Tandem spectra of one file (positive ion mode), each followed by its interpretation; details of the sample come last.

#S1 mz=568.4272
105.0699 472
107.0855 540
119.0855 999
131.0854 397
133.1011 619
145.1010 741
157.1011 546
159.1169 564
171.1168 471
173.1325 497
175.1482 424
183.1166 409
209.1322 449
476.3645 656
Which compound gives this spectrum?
Small ions: 173.1325 C13H17+, 171.1168 C13H15+, 159.1169 C12H15+, 157.1011 C12H13+, 145.1010 C11H13+, 133.1011 C10H13+, 131.0854 C10H11+, 119.0855 C9H11+, 107.0855 C8H11+, 105.0699 C8H9+. Ranked ion formulas (unconfirmed): C36H59NO2P+ (score 0.14, explains 100%). Retention time: 9.5 min.

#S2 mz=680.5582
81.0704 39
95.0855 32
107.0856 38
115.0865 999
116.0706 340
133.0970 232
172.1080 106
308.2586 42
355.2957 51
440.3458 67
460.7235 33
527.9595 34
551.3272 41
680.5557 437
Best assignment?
Ion formula probably C39H74N3O6+. (p = 0.58). Retention time: 9.4 min.
Assigned peaks: 680.5557 = precursor; 355.2957 = C20H39N2O3+; 308.2586 = C19H34NO2+; 172.1080 = C7H14N3O2+; 133.0970 = C5H13N2O2+; 116.0706 = C5H10NO2+; 115.0865 = C5H11N2O+

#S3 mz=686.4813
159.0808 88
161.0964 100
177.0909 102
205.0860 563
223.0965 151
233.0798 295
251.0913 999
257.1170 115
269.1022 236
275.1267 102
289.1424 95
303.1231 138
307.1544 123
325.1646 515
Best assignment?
Ion formula probably C37H68NO10+. (p = 0.74). Retention time: 9.7 min.
Assigned peaks: 325.1646 = C17H25O6+; 307.1544 = C17H23O5+; 303.1231 = C17H19O5+; 289.1424 = C17H21O4+; 275.1267 = C16H19O4+; 269.1022 = C13H17O6+; 257.1170 = C16H17O3+; 251.0913 = C13H15O5+; 233.0798 = C13H13O4+; 223.0965 = C12H15O4+; 205.0860 = C12H13O3+; 177.0909 = C11H13O2+; 161.0964 = C11H13O+; 159.0808 = C11H11O+

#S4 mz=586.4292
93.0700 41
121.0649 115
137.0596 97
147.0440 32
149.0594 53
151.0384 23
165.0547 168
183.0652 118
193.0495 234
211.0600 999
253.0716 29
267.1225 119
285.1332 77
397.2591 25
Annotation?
Ion formula probably C32H60NO8+. (p = 0.62). Retention time: 9.7 min.
Assigned peaks: 285.1332 = C14H21O6+; 267.1225 = C14H19O5+; 211.0600 = C10H11O5+; 193.0495 = C10H9O4+; 183.0652 = C9H11O4+; 165.0547 = C9H9O3+; 149.0594 = C9H9O2+; 137.0596 = C8H9O2+; 121.0649 = C8H9O+; 93.0700 = C7H9+

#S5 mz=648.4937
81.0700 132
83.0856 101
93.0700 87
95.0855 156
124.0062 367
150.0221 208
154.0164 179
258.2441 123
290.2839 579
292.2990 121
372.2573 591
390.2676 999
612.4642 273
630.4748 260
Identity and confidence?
Small ions: 95.0855 C7H11+, 93.0700 C7H9+, 83.0856 C6H11+, 81.0700 C6H9+. Retention time: 9.4 min.

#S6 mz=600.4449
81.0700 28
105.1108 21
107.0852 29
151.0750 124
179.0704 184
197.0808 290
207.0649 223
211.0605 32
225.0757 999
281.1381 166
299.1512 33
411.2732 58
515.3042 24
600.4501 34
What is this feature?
Likely formula C33H58O8 ([M+NH4]+, ion C33H62NO8+). Class: Carboxylic acids and derivatives. (p = 0.80). Retention time: 9.8 min.
Assigned peaks: 600.4501 = precursor; 411.2732 = C23H39O6+ (loss of C10H23NO2); 281.1381 = C15H21O5+; 225.0757 = C11H13O5+; 207.0649 = C11H11O4+; 197.0808 = C10H13O4+; 179.0704 = C10H11O3+; 151.0750 = C9H11O2+

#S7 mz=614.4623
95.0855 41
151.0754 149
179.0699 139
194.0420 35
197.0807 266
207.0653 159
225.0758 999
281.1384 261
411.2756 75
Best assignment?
Likely formula C34H60O8 ([M+NH4]+, ion C34H64NO8+). (p = 0.73). Retention time: 9.8 min.
Assigned peaks: 411.2756 = C23H39O6+; 281.1384 = C15H21O5+; 225.0758 = C11H13O5+; 207.0653 = C11H11O4+; 197.0807 = C10H13O4+; 179.0699 = C10H11O3+; 151.0754 = C9H11O2+; 95.0855 = C7H11+

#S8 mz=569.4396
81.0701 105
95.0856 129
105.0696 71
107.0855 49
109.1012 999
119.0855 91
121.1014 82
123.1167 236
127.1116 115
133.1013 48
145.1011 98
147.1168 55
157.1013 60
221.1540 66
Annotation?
Ranked ion formulas (unconfirmed): C33H61O7+ (score 0.53, explains 100%). If right, neutral C33H60O7, [M+H]+. Under C33H61O7+: main product ions: 221.1540 C14H21O2+, 157.1013 C12H13+, 147.1168 C11H15+, 145.1011 C11H13+, 133.1013 C10H13+, 127.1116 C8H15O+, 123.1167 C9H15+, 121.1014 C9H13+, 119.0855 C9H11+, 109.1012 C8H13+, 107.0855 C8H11+, 105.0696 C8H9+, 95.0856 C7H11+, 81.0701 C6H9+. Retention time: 10.5 min.

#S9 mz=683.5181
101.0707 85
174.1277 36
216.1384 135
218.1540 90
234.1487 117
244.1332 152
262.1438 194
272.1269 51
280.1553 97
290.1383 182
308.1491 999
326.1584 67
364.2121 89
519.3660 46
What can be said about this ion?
Ion formula probably C38H71N2O8+. (p = 0.58). Retention time: 9.9 min.
Assigned peaks: 519.3660 = C26H51N2O8+ (loss of C12H20); 364.2121 = C20H30NO5+; 326.1584 = C16H24NO6+; 308.1491 = C16H22NO5+; 290.1383 = C16H20NO4+; 280.1553 = C15H22NO4+; 272.1269 = C16H18NO3+; 262.1438 = C15H20NO3+; 244.1332 = C15H18NO2+; 234.1487 = C14H20NO2+; 218.1540 = C14H20NO+; 216.1384 = C14H18NO+; 101.0707 = C4H9N2O+

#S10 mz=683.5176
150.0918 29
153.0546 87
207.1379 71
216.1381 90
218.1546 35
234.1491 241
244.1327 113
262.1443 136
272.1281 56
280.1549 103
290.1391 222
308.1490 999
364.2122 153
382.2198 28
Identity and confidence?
Ion formula probably C38H71N2O8+. (p = 0.58). Retention time: 9.8 min.
Assigned peaks: 364.2122 = C20H30NO5+; 308.1490 = C16H22NO5+; 290.1391 = C16H20NO4+; 280.1549 = C15H22NO4+; 272.1281 = C16H18NO3+; 262.1443 = C15H20NO3+; 244.1327 = C15H18NO2+; 234.1491 = C14H20NO2+; 216.1381 = C14H18NO+; 207.1379 = C13H19O2+; 153.0546 = C8H9O3+

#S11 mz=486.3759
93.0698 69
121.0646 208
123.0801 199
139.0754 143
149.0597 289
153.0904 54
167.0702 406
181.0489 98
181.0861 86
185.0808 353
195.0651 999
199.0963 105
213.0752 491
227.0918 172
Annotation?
Small ions: 121.0646 C8H9O+, 93.0698 C7H9+. Ranked ion formulas (unconfirmed): C25H53NNaO6+ (score 0.16, explains 92%). Retention time: 9.4 min.

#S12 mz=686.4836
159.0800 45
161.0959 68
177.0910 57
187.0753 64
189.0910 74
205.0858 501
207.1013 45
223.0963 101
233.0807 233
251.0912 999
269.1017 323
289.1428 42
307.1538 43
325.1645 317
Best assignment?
Likely formula C37H64O10 ([M+NH4]+, ion C37H68NO10+). (p = 0.72). Retention time: 9.7 min.
Assigned peaks: 325.1645 = C17H25O6+; 307.1538 = C17H23O5+; 289.1428 = C17H21O4+; 269.1017 = C13H17O6+; 251.0912 = C13H15O5+; 233.0807 = C13H13O4+; 223.0963 = C12H15O4+; 207.1013 = C12H15O3+; 205.0858 = C12H13O3+; 189.0910 = C12H13O2+; 187.0753 = C12H11O2+; 177.0910 = C11H13O2+; 161.0959 = C11H13O+; 159.0800 = C11H11O+

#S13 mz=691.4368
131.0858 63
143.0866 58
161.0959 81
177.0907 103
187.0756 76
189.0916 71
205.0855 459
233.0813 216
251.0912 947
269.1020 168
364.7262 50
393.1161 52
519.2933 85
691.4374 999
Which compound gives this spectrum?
Ion formula probably C37H64NaO10+. This ion alone may not settle the call. (p = 0.69). Retention time: 9.9 min.
Assigned peaks: 691.4374 = precursor; 519.2933 = C27H44NaO8+ (loss of C10H20O2); 393.1161 = C17H22NaO9+; 269.1020 = C13H17O6+; 251.0912 = C13H15O5+; 233.0813 = C13H13O4+; 205.0855 = C12H13O3+; 189.0916 = C12H13O2+; 187.0756 = C12H11O2+; 177.0907 = C11H13O2+; 161.0959 = C11H13O+; 131.0858 = C10H11+

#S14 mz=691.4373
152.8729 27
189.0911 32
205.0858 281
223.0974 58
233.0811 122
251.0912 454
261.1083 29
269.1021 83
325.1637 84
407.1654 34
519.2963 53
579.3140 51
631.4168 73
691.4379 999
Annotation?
Ion formula probably C37H64NaO10+. This ion alone may not settle the call. (p = 0.72). Retention time: 9.7 min.
Assigned peaks: 691.4379 = precursor; 631.4168 = C35H60NaO8+ (loss of C2H4O2); 579.3140 = C29H48NaO10+ (loss of C8H16); 325.1637 = C17H25O6+; 269.1021 = C13H17O6+; 251.0912 = C13H15O5+; 233.0811 = C13H13O4+; 223.0974 = C12H15O4+; 205.0858 = C12H13O3+; 189.0911 = C12H13O2+

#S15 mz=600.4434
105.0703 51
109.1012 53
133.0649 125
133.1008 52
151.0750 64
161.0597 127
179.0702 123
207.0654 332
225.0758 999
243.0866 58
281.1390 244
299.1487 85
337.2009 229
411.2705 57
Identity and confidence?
Ion formula probably C33H62NO8+. (p = 0.66). Retention time: 10.0 min.
Assigned peaks: 299.1487 = C15H23O6+; 281.1390 = C15H21O5+; 243.0866 = C11H15O6+; 225.0758 = C11H13O5+; 207.0654 = C11H11O4+; 179.0702 = C10H11O3+; 161.0597 = C10H9O2+; 151.0750 = C9H11O2+; 133.1008 = C10H13+; 133.0649 = C9H9O+; 109.1012 = C8H13+; 105.0703 = C8H9+

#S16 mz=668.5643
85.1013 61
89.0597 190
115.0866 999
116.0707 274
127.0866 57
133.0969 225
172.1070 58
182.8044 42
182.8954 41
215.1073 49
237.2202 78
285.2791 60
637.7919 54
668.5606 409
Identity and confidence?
Ion formula probably C39H75N2O6+. The selected precursor is its M+1 isotope peak. (p = 0.68). Retention time: 9.6 min.

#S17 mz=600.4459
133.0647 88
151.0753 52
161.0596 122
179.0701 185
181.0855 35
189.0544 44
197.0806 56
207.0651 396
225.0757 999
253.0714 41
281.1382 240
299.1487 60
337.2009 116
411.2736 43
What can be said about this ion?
Likely formula C33H58O8 ([M+NH4]+, ion C33H62NO8+). Class: Carboxylic acids and derivatives. (p = 0.80). Retention time: 9.9 min.
Assigned peaks: 411.2736 = C23H39O6+ (loss of C10H23NO2); 299.1487 = C15H23O6+; 281.1382 = C15H21O5+; 253.0714 = C12H13O6+; 225.0757 = C11H13O5+; 207.0651 = C11H11O4+; 197.0806 = C10H13O4+; 189.0544 = C11H9O3+; 179.0701 = C10H11O3+; 161.0596 = C10H9O2+; 151.0753 = C9H11O2+; 133.0647 = C9H9O+

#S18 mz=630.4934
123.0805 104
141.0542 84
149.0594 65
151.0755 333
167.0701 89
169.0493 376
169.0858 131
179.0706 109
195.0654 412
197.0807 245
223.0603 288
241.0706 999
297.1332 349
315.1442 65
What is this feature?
Likely formula C35H64O8 ([M+NH4]+, ion C35H68NO8+). (p = 0.82). Retention time: 10.4 min.
Assigned peaks: 315.1442 = C15H23O7+; 297.1332 = C15H21O6+; 241.0706 = C11H13O6+; 223.0603 = C11H11O5+; 197.0807 = C10H13O4+; 195.0654 = C10H11O4+; 179.0706 = C10H11O3+; 169.0858 = C9H13O3+; 169.0493 = C8H9O4+; 167.0701 = C9H11O3+; 151.0755 = C9H11O2+; 149.0594 = C9H9O2+; 141.0542 = C7H9O3+; 123.0805 = C8H11O+

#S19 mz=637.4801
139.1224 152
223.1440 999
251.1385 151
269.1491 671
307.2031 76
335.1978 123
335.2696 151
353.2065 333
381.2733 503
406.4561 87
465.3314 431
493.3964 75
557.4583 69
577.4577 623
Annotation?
Likely formula C36H64N2O7 ([M+H]+, ion C36H65N2O7+). This ion alone may not settle the call. (p = 0.71). Retention time: 9.5 min.
Assigned peaks: 577.4577 = C34H61N2O5+ (loss of C2H4O2); 465.3314 = C26H45N2O5+ (loss of C10H20O2); 381.2733 = C21H37N2O4+; 353.2065 = C18H29N2O5+; 335.2696 = C20H35N2O2+; 335.1978 = C18H27N2O4+; 269.1491 = C13H21N2O4+; 251.1385 = C13H19N2O3+; 223.1440 = C12H19N2O2+; 139.1224 = C8H15N2+

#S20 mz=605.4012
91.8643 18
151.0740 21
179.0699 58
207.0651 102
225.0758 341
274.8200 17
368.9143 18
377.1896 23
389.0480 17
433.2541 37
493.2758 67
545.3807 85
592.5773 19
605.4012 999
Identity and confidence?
Ion formula probably C33H58NaO8+. (p = 0.67). Retention time: 10.0 min.
Assigned peaks: 605.4012 = precursor; 545.3807 = C31H54NaO6+ (loss of C2H4O2); 493.2758 = C25H42NaO8+ (loss of C8H16); 433.2541 = C23H38NaO6+ (loss of C10H20O2); 225.0758 = C11H13O5+; 207.0651 = C11H11O4+; 179.0699 = C10H11O3+

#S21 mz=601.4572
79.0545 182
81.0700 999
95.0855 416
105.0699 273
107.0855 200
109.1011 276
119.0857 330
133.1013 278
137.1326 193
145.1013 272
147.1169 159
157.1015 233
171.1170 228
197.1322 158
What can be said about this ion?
Ranked ion formulas (unconfirmed): C36H61N2O5+ (score 0.68, explains 100%). Under C36H61N2O5+: fragments: 197.1322 C15H17+, 171.1170 C13H15+, 157.1015 C12H13+, 147.1169 C11H15+, 145.1013 C11H13+, 137.1326 C10H17+, 133.1013 C10H13+, 119.0857 C9H11+, 109.1011 C8H13+, 107.0855 C8H11+, 105.0699 C8H9+, 95.0855 C7H11+, 81.0700 C6H9+, 79.0545 C6H7+. Retention time: 10.0 min.

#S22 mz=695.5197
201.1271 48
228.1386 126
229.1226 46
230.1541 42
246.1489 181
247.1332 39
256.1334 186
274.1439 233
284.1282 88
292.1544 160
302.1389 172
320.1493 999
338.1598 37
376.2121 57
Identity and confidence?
Ranked ion formulas (unconfirmed): C39H71N2O8+ (score 0.35, explains 100%). Retention time: 10.1 min.

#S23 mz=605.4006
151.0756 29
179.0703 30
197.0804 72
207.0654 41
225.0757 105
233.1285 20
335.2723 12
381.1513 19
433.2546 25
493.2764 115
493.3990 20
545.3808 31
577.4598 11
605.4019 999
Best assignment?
Ion formula probably C33H58NaO8+. (p = 0.67). Retention time: 9.8 min.
Assigned peaks: 605.4019 = precursor; 545.3808 = C31H54NaO6+ (loss of C2H4O2); 493.2764 = C25H42NaO8+ (loss of C8H16); 433.2546 = C23H38NaO6+ (loss of C10H20O2); 381.1513 = C17H26NaO8+; 225.0757 = C11H13O5+; 207.0654 = C11H11O4+; 197.0804 = C10H13O4+; 179.0703 = C10H11O3+; 151.0756 = C9H11O2+

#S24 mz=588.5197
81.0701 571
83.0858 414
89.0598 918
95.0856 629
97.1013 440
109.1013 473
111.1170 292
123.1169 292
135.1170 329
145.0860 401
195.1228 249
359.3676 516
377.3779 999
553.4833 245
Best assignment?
Likely formula C34H66O6 ([M+NH4]+, ion C34H70NO6+). (p = 0.87). Retention time: 10.2 min.
Assigned peaks: 553.4833 = C34H65O5+ (loss of H2O + NH3); 195.1228 = C8H19O5+; 145.0860 = C7H13O3+; 135.1170 = C10H15+; 123.1169 = C9H15+; 111.1170 = C8H15+; 109.1013 = C8H13+; 97.1013 = C7H13+; 95.0856 = C7H11+; 83.0858 = C6H11+; 81.0701 = C6H9+

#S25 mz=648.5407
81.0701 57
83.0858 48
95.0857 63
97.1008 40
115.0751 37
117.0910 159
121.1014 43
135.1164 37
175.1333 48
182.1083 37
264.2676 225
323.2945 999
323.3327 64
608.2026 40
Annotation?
Ranked ion formulas (unconfirmed): C36H74NO8+ (score 0.82, explains 71%). Under C36H74NO8+: peaks explained: 323.2945 C21H39O2+, 264.2676 C18H34N+, 175.1333 C9H19O3+, 121.1014 C9H13+, 117.0910 C6H13O2+, 95.0857 C7H11+, 83.0858 C6H11+, 81.0701 C6H9+. Retention time: 10.2 min.

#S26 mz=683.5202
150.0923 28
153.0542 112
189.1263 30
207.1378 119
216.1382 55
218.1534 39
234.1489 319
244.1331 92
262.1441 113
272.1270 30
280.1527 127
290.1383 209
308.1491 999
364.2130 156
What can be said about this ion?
Ion formula probably C38H71N2O8+. (p = 0.58). Retention time: 9.7 min.
Assigned peaks: 364.2130 = C20H30NO5+; 308.1491 = C16H22NO5+; 290.1383 = C16H20NO4+; 262.1441 = C15H20NO3+; 244.1331 = C15H18NO2+; 234.1489 = C14H20NO2+; 216.1382 = C14H18NO+; 207.1378 = C13H19O2+; 153.0542 = C8H9O3+

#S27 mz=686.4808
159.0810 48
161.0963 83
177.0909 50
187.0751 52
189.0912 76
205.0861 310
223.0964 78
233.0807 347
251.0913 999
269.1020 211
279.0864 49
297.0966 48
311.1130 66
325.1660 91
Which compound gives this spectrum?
Likely formula C37H64O10 ([M+NH4]+, ion C37H68NO10+). (p = 0.72). Retention time: 9.9 min.
Assigned peaks: 311.1130 = C15H19O7+; 297.0966 = C14H17O7+; 279.0864 = C14H15O6+; 269.1020 = C13H17O6+; 251.0913 = C13H15O5+; 233.0807 = C13H13O4+; 223.0964 = C12H15O4+; 205.0861 = C12H13O3+; 189.0912 = C12H13O2+; 187.0751 = C12H11O2+; 177.0909 = C11H13O2+; 161.0963 = C11H13O+; 159.0810 = C11H11O+

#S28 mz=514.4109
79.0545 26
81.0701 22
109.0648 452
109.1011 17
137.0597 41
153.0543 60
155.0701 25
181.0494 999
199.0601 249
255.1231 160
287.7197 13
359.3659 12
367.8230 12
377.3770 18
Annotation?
Small ions: 153.0543 C8H9O3+, 109.0648 C7H9O+. Retention time: 10.1 min.

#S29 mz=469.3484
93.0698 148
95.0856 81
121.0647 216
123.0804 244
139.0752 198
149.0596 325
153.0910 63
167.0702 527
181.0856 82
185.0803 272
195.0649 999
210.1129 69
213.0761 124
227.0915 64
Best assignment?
Small ions: 123.0804 C8H11O+, 121.0647 C8H9O+, 95.0856 C7H11+, 93.0698 C7H9+. Retention time: 9.3 min.

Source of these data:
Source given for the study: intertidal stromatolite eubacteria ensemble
Instrument: Q Exactive
Preparation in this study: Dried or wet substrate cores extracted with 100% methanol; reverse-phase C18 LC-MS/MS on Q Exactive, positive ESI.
Material: stromatolite substrate core
Setting: Lower of pool
Method: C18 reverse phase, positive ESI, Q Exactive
Core depth: bottom
Time: day 2
Extract: methanol (100%)
Data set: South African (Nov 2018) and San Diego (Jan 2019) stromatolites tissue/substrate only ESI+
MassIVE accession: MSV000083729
